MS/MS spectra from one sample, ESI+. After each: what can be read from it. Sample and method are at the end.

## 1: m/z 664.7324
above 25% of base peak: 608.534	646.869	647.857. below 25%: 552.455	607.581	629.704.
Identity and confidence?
Reads as inorganic or metal-containing ion. This scan alone may not settle the call. Estimated probability 0.78. Observed at 4607 s.

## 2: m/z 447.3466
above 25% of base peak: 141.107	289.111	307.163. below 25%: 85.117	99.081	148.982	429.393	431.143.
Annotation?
Tentative composition C28H47O4+. Much of the strong signal is not assigned to this ion. Observed at 4614 s.

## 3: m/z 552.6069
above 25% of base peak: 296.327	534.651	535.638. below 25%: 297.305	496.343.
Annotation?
Tentative composition C37H78NO+. Observed at 4617 s.

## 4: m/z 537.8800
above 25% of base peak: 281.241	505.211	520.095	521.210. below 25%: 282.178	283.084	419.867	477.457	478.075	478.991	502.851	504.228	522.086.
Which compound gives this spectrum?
Reads as inorganic or metal-containing ion. This scan alone may not settle the call. Estimated probability 0.78. Observed at 4628 s.

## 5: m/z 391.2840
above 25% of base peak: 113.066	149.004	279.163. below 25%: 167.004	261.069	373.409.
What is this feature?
Likely formula C24H38O4 ([M+H]+, ion C24H39O4+). Much of the strong signal is not assigned to this ion. Observed at 4632 s.

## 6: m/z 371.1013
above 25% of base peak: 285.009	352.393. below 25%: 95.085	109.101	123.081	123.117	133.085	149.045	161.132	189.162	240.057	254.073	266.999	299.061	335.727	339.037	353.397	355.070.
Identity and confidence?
Reads as siloxane background ion. Estimated probability 0.95. Observed at 4643 s.

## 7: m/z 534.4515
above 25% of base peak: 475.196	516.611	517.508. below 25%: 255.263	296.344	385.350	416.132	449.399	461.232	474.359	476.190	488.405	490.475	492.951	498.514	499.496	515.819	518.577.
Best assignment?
Tentative composition C33H60NO4+. This scan alone may not settle the call. Observed at 4656 s.

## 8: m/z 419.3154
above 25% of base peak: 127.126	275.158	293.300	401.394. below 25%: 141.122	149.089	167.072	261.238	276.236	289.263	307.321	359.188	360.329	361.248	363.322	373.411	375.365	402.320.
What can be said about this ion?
Tentative composition C26H43O4+. Much of the strong signal is not assigned to this ion. Observed at 4662 s.

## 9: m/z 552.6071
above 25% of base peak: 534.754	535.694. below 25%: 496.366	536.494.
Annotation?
Tentative composition C37H78NO+. Observed at 4682 s.

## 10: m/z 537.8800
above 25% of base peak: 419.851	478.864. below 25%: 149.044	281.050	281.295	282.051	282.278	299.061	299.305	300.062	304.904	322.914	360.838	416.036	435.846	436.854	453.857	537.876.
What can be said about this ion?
Reads as inorganic or metal-containing ion. Estimated probability 0.80. Observed at 4690 s.

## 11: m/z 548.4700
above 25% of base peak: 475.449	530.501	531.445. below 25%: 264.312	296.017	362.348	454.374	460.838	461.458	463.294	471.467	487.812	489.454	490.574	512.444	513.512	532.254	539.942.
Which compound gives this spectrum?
Tentative composition C34H62NO4+. This scan alone may not settle the call. Observed at 4692 s.

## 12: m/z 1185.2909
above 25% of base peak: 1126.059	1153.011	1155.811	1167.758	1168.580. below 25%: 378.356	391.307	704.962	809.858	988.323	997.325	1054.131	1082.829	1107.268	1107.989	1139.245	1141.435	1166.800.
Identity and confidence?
Tentative composition C54H57O30+. Observed at 4694 s.

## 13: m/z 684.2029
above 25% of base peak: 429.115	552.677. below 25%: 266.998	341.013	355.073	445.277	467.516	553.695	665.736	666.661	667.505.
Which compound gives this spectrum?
Reads as siloxane background ion. This scan alone may not settle the call. Estimated probability 0.93. Observed at 4695 s.

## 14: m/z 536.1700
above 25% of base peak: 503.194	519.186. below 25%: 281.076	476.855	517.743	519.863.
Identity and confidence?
Reads as siloxane background ion. This scan alone may not settle the call. Estimated probability 0.93. Observed at 4708 s.

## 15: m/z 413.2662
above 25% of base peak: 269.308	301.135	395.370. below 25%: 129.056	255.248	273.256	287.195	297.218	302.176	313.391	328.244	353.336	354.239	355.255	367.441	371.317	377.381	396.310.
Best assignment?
Tentative composition C24H38NaO4+. Observed at 4709 s.

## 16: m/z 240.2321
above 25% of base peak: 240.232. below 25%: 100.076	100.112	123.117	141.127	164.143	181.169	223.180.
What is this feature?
Tentative composition C15H30NO+. Observed at 4713 s.

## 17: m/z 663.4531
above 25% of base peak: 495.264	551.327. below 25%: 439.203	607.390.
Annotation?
Likely Tris(2,4-di-tert-butylphenyl)phosphate, CC(C)(C)c1ccc(OP(=O)(Oc2ccc(C(C)(C)C)cc2C(C)(C)C)Oc2ccc(C(C)(C)C)cc2C(C)(C)C)c(C(C)(C)C)c1 or a close isomer (C42H63O4P, [M+H]+). Class: Organic phosphoric acids and derivatives. Estimated probability 0.75. Observed at 4738 s.
Possible structures for C42H63O4P [M+H]+ (probability): 49% Tris(2,4-di-tert-butylphenyl)phosphate, CC(C)(C)c1ccc(OP(=O)(Oc2ccc(C(C)(C)C)cc2C(C)(C)C)Oc2ccc(C(C)(C)C)cc2C(C)(C)C)c(C(C)(C)C)c1 | 4% tris(3,5-ditert-butylphenyl) phosphate, CC(C)(C)c1cc(OP(=O)(Oc2cc(C(C)(C)C)cc(C(C)(C)C)c2)Oc2cc(C(C)(C)C)cc(C(C)(C)C)c2)cc(C(C)(C)C)c1 | 47% other
Fragment ions: m/z 607.390 C38H56O4P+ (loss of C4H8) | m/z 551.327 C34H48O4P+ | m/z 495.264 C30H40O4P+ | m/z 439.203 C26H32O4P+

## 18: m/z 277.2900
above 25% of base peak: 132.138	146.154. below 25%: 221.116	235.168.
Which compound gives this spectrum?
No confident formula. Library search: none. Observed at 4741 s.

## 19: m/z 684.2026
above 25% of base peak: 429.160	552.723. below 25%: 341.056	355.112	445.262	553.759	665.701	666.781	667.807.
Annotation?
Reads as siloxane background ion. This scan alone may not settle the call. Estimated probability 0.93. Observed at 4760 s.

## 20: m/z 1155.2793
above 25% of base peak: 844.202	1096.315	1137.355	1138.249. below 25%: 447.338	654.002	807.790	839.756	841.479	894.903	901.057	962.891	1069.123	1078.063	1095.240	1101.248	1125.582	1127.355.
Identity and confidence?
Losses from the precursor: NH3 to 1138.249, 3 H2O to 1101.248. No confident formula. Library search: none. Observed at 4777 s.

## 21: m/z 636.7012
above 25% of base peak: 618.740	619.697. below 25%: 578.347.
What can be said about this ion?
Tentative composition C43H90NO+. Observed at 4782 s.

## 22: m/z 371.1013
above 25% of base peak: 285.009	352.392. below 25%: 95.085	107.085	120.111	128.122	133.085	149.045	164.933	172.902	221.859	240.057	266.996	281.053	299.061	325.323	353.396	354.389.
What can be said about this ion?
Reads as siloxane background ion. Estimated probability 0.95. Observed at 4784 s.

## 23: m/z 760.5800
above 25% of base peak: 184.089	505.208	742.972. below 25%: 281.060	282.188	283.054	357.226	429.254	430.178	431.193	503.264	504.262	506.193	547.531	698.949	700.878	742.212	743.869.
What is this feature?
Tentative composition C42H83NO8P+. This scan alone may not settle the call. Observed at 4786 s.

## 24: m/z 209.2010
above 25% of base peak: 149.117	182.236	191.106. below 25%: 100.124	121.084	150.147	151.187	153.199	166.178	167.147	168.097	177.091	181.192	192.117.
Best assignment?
The ion is C13H25N2+. This scan alone may not settle the call. Much of the strong signal is not assigned to this ion. Observed at 4791 s.

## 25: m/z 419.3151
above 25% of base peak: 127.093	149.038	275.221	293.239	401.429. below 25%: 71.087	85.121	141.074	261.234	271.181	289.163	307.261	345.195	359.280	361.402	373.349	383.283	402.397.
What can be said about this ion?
Tentative composition C26H43O4+. This scan alone may not settle the call. Much of the strong signal is not assigned to this ion. Observed at 4793 s.

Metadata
Organism or sample type: Homo sapiens
Instrument: LTQ Orbitrap Velos
Sample metadata: material: primary lung fibroblasts; method: lipidomics LC-MS/MS, HSST3 column, positive mode; time: 0 h; treatment: icMERS-CoV infection
Title: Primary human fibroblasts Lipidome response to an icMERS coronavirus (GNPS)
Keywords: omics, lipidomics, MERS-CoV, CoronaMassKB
